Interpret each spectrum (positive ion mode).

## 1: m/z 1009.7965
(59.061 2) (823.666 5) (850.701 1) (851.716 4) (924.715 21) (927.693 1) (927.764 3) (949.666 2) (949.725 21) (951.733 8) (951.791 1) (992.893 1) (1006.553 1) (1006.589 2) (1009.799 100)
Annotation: Composition C65H105N2O6+; not identified further. This ion alone may not settle the call. (p = 0.97). RT 9.9 min.
Annotated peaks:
  59.061 C2H7N2+
  823.666 C52H89NO6+•
  851.716 C55H95O6+
  949.725 C63H97O6+ (loss of C2H8N2)
  951.733 C62H97NO6+•
  951.791 C63H103N2O4+ (loss of C2H2O2)
  1009.799 C65H105N2O6+ (precursor)

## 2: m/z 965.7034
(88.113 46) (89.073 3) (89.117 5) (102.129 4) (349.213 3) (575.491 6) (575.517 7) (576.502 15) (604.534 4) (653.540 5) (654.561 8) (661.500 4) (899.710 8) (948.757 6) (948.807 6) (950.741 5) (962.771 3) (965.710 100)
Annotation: Composition C61H98KO6+; not identified further. This ion alone may not settle the call. RT 10.0 min.

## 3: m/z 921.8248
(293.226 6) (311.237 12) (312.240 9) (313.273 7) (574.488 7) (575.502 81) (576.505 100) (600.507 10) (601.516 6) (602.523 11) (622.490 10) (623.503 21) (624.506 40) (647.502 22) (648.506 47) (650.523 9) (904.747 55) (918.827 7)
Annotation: Tentative composition C61H109O5+. RT 10.0 min.

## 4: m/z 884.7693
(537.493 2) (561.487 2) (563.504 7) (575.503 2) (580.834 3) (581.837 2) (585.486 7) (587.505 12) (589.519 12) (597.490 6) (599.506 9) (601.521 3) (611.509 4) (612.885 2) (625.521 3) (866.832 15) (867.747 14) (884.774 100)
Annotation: Composition C56H102NO6+; not identified further. Likely class: Glycerolipids. (p = 0.99). RT 10.1 min.
Annotated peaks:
  537.493 C37H63NO+•
  561.487 C36H65O4+
  563.504 C36H67O4+
  575.503 C37H67O4+
  585.486 C38H65O4+
  587.505 C38H67O4+
  589.519 C38H69O4+
  597.490 C39H65O4+
  599.506 C39H67O4+
  601.521 C39H69O4+
  625.521 C41H69O4+
  867.747 C56H99O6+ (loss of NH3)
  884.774 C56H102NO6+ (precursor)

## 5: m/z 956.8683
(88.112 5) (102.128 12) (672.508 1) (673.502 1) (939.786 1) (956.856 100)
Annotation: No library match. No formula scored well. Small ions: 102.128 C6H16N+, 88.112 C5H14N+. RT 10.3 min.

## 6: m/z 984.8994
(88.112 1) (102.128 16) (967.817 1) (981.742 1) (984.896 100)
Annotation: Tentative composition C63H118NO6+. (p = 0.85). RT 10.5 min.

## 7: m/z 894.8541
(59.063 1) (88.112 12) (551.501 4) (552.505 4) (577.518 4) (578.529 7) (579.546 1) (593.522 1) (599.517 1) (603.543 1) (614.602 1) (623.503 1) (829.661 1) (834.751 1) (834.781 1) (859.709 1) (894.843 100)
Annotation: Tentative composition C56H112NO6+. This scan alone may not settle the call. (p = 0.64). RT 10.5 min.
Annotated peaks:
  551.501 C35H67O4+
  894.843 C56H112NO6+ (precursor)

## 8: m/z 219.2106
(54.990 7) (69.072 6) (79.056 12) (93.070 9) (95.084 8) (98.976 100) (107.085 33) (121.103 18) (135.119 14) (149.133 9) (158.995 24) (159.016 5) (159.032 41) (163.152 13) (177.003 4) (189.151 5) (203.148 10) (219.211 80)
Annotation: Tentative composition C16H27+. This scan alone may not settle the call. Much of the strong signal is not assigned to this ion. RT 10.9 min.

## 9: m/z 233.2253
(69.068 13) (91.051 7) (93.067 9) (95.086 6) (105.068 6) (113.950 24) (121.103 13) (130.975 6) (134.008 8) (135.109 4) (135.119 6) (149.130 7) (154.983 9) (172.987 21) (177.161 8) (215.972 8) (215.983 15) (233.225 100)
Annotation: Tentative composition C17H29+. This spectrum alone may not be enough to confirm it. RT 10.9 min.

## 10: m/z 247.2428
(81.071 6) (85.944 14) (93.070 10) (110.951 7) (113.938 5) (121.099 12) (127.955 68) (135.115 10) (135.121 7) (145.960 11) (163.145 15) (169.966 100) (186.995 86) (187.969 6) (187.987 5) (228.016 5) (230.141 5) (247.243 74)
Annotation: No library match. No formula scored well. Small ions: 93.070 C7H9+, 81.071 C6H9+. RT 10.9 min.

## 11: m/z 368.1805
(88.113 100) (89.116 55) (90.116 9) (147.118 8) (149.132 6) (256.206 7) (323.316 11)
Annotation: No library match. No formula scored well. Small ions: 149.132 C11H17+, 88.113 C5H14N+. RT 10.9 min.

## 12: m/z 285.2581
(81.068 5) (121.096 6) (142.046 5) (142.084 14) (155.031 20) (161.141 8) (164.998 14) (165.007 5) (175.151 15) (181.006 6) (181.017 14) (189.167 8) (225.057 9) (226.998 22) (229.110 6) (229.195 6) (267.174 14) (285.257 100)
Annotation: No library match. No formula scored well. Neutral losses: C4H8 to 229.195. RT 10.9 min.

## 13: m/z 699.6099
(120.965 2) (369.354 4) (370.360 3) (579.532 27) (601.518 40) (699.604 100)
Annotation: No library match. Ranked ion formulas (unconfirmed): C42H83O7+ 0.15. RT 11.0 min.

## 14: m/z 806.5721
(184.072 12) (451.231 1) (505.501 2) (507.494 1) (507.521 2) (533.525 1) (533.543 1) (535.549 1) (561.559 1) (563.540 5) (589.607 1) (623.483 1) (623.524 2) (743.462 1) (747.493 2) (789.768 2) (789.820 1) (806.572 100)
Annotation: Likely the lipid PC 38:6 (C46H80NO8P, [M+H]+). (p = 0.76). RT 11.1 min.
Annotated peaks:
  184.072 C5H15NO4P+
  505.501 C34H65O2+
  507.494 C37H63+
  561.559 C38H73O2+
  563.540 C37H71O3+
  747.493 C43H72O8P+ (loss of C3H9N)
  806.572 C46H81NO8P+ (precursor)

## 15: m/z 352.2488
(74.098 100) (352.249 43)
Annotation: Tentative composition C20H34NO4+. This scan alone may not settle the call. RT 11.1 min.

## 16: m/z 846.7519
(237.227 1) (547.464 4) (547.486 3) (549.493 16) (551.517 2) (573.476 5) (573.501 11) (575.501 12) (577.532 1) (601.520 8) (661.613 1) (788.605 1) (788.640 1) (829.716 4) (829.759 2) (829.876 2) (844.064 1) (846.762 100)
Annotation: Composition C53H100NO6+; not identified further. This scan alone may not settle the call. RT 11.1 min.

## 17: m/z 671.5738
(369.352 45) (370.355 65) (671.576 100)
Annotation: A weak lead: CE 18:2, C45H76O2, [M+Na]+. (p = 0.54). RT 11.2 min.
Annotated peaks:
  369.352 C27H45+
  671.576 C45H76NaO2+ (precursor)

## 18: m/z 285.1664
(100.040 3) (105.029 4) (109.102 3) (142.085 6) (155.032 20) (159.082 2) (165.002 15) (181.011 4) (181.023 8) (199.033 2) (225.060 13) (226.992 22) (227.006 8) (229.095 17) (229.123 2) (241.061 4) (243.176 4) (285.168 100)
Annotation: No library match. No formula scored well. Small ions: 109.102 C8H13+. RT 11.3 min.

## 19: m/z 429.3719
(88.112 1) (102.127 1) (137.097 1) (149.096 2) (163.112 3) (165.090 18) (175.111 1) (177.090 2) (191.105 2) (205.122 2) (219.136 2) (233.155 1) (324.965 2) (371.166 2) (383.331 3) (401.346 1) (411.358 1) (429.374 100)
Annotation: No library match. Ranked ion formulas (unconfirmed): C29H49O2+ 0.84; C24H49N2O4+ 0.12. If C29H49O2+: main product ions: 383.331 C27H43O+, 233.155 C15H21O2+, 205.122 C13H17O2+, 177.090 C11H13O2+, 175.111 C12H15O+, 165.090 C10H13O2+, 163.112 C11H15O+, 149.096 C10H13O+, 137.097 C9H13O+. Neutral losses: C2H6O to 383.331. RT 12.1 min.

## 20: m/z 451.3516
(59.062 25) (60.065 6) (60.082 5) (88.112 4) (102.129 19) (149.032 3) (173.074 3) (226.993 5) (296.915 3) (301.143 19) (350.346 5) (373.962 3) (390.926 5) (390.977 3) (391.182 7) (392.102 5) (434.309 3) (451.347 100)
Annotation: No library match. No formula scored well. Small ions: 102.129 C6H16N+, 88.112 C5H14N+. RT 12.1 min.

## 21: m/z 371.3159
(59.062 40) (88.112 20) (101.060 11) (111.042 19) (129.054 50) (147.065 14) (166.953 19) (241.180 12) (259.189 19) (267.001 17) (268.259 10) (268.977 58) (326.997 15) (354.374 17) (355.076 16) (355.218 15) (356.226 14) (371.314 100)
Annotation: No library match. No formula scored well. Small ions: 88.112 C5H14N+. RT 12.3 min.

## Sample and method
Organism: Homo sapiens
Run details: neuropathy: no neuropathy; clinical group: Diabetic; method: reversed-phase LC-MS QTOF positive mode; material: plasma
Data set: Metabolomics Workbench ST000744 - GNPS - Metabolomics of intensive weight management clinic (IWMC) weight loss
Keywords: Metabolomics Workbench, ST000744, MS analysis
